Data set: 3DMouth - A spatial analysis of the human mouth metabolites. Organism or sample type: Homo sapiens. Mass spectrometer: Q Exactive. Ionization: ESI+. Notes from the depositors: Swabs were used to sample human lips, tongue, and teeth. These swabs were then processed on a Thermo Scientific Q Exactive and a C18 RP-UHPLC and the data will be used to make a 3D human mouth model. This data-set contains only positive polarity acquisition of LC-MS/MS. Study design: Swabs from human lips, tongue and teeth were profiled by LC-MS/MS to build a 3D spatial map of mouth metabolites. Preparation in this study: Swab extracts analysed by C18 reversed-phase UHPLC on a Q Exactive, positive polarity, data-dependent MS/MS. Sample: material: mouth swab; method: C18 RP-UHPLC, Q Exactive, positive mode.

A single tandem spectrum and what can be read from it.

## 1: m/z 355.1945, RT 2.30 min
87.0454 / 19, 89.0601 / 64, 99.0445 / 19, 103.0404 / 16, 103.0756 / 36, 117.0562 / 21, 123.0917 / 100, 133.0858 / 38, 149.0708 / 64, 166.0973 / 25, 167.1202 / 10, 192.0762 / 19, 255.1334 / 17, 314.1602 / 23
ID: Fragments with one fitting formula: 123.0917 C7H11N2+, 103.0756 C5H11O2+, 99.0445 C5H7O2+, 89.0601 C4H9O2+. Often a marker: 89.0601 (polyethylene glycol unit); isomers are possible. No formula scored well. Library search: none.
